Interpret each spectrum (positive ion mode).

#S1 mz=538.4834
104.1068|8 C5H14NO+; 198.0886|7 C10H14O4+•; 371.2271|7; 538.4825|1000 C33H64NO4+ precursor
-> Ion formula probably C33H64NO4+. A better scan would help confirm this. Estimated probability 0.72. Energy setting: 10.

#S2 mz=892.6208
59.0492|15 C3H7O+; 103.0755|62 C5H11O2+; 147.1015|49 C7H15O3+; 227.2006|306 C14H27O2+; 359.2796|28 C20H39O5+; 892.6204|1000 C43H90NO17+ precursor
-> Tentatively CCCCCCCCCCCC(=O)OCCOCCOCCOCCOCCOCCOCCOCCOCCOCCOCCOCCOCCOCCOCCOC or a related isomer (C43H86O17, [M+NH4]+). Estimated probability 0.60. Energy setting: 10.
Chance of each structure for C43H86O17 [M+NH4]+: CCCCCCCCCCCC(=O)OCCOCCOCCOCCOCCOCCOCCOCCOCCOCCOCCOCCOCCOCCOCCOC (0.60); not listed (0.40)

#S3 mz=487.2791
89.0586|17; 133.0849|16; 146.9808|60 C2H5NaO4P+; 165.0900|7; 292.2348|7; 341.3046|20 C21H41O3+; 360.2092|7; 443.2533|8 C21H41NaO6P+ (loss of C2H4O); 487.2795|1000 C23H45NaO7P+ precursor
-> C23H45NaO7P+; most likely C23H45O7P as [M+Na]+. No structure assigned. Estimated probability 0.86. Energy setting: 20.
Chance of each structure for C23H45O7P [M+Na]+: CCCCCCCCCCCCCCCCCC(=O)OCC(O)COP1(=O)OCCO1 (in silico) (0.19); not listed (0.81)

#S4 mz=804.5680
59.0491|99 C3H7O+; 103.0753|176 C5H11O2+; 147.1014|64 C7H15O3+; 227.2005|1000 C14H27O2+; 228.2037|61
-> Tentatively CCCCCCCCCCCC(=O)OCCOCCOCCOCCOCCOCCOCCOCCOCCOCCOCCOCCOCCOC or a related isomer (C39H78O15, [M+NH4]+). Estimated probability 0.69. Energy setting: 25.
Chance of each structure for C39H78O15 [M+NH4]+: CCCCCCCCCCCC(=O)OCCOCCOCCOCCOCCOCCOCCOCCOCCOCCOCCOCCOCCOC (0.69); not listed (0.31)

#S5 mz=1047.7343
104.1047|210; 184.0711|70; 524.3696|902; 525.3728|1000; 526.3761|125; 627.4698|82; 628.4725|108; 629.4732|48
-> The ion is C52H109N2O14P2+. Much of the strong signal is not assigned to this ion. Energy setting: 10.

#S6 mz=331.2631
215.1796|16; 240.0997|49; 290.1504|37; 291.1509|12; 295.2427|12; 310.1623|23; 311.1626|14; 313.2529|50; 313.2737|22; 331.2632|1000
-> Ion formula probably C22H35O2+. Energy setting: 10.

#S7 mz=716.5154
59.0492|72 C3H7O+; 103.0754|170 C5H11O2+; 147.1016|94 C7H15O3+; 227.2006|1000 C14H27O2+; 228.2038|70; 716.5158|53 C35H74NO13+ precursor
-> Tentatively CCCCCCCCCCCC(=O)OCCOCCOCCOCCOCCOCCOCCOCCOCCOCCOCCOC or a related isomer (C35H70O13, [M+NH4]+). Estimated probability 0.63. Energy setting: 20.
Chance of each structure for C35H70O13 [M+NH4]+: CCCCCCCCCCCC(=O)OCCOCCOCCOCCOCCOCCOCCOCCOCCOCCOCCOC (0.63); not listed (0.37)

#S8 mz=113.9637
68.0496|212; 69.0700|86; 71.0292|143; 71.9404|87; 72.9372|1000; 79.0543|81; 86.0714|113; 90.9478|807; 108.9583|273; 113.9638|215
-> Reads as iron adduct ion (FeC2H4NO+). Estimated probability 0.97. Energy setting: 30.

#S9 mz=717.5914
59.0491|152 C3H7O+; 103.0753|181 C5H11O2+; 184.0733|583 C5H15NO4P+; 227.2006|1000 C14H27O2+; 228.2038|509
-> C40H82N2O6P+; most likely C40H81N2O6P as [M+H]+. No structure assigned. Estimated probability 0.81. Energy setting: 30.

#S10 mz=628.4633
103.0755|10 C5H11O2+; 147.1016|7 C7H15O3+; 227.2006|108 C14H27O2+; 228.2040|5; 341.3048|9 C21H41O3+; 611.4360|5 C31H63O11+ (loss of NH3); 628.4633|1000 C31H66NO11+ precursor
-> Tentatively CCCCCCCCCCCC(=O)OCCOCCOCCOCCOCCOCCOCCOCCOCCOC or a related isomer (C31H62O11, [M+NH4]+). A better scan would help confirm this. Estimated probability 0.59. Energy setting: 10.
Chance of each structure for C31H62O11 [M+NH4]+: CCCCCCCCCCCC(=O)OCCOCCOCCOCCOCCOCCOCCOCCOCCOC (0.59); not listed (0.41)

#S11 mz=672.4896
59.0491|6 C3H7O+; 103.0754|15 C5H11O2+; 147.1015|11 C7H15O3+; 227.2006|129 C14H27O2+; 228.2037|7; 359.2793|7 C20H39O5+; 672.4893|1000 C33H70NO12+ precursor
-> Likely CCCCCCCCCCCC(=O)OCCOCCOCCOCCOCCOCCOCCOCCOCCOCCOC or a close isomer (C33H66O12, [M+NH4]+). Estimated probability 0.70. Energy setting: 10.
Chance of each structure for C33H66O12 [M+NH4]+: CCCCCCCCCCCC(=O)OCCOCCOCCOCCOCCOCCOCCOCCOCCOCCOC (0.70); not listed (0.30)

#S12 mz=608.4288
109.1008|11 C8H13+; 184.0731|277 C5H15NO4P+; 279.2682|33 C19H35O+; 608.4298|1000 C31H63NO8P+ precursor
-> C31H63NO8P+; most likely C31H62NO8P as [M+H]+. No structure assigned. Estimated probability 0.75. Energy setting: 10.

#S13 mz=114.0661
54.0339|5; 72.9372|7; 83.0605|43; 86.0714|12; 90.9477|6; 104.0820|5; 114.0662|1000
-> C4H8N3O+; most likely C4H7N3O as [M+H]+. No structure assigned. Energy setting: 10.

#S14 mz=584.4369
59.0491|49 C3H7O+; 103.0754|103 C5H11O2+; 147.1015|43 C7H15O3+; 227.2005|1000 C14H27O2+; 228.2038|76
-> Likely CCCCCCCCCCCC(=O)OCCOCCOCCOCCOCCOCCOCCOCCOC or a close isomer (C29H58O10, [M+NH4]+). Estimated probability 0.73. Energy setting: 25.
Chance of each structure for C29H58O10 [M+NH4]+: CCCCCCCCCCCC(=O)OCCOCCOCCOCCOCCOCCOCCOCCOC (0.73); not listed (0.27)

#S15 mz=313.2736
239.2370|6 C16H31O+ (loss of C3H6O2); 257.2474|8 C16H33O2+ (loss of C3H4O); 295.2266|5; 313.2735|1000 C19H37O3+ precursor
-> Ion formula probably C19H37O3+. May be an in-source fragment. Estimated probability 0.68. Energy setting: 10.

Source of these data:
Species named by the depositors: Homo sapiens
Dataset: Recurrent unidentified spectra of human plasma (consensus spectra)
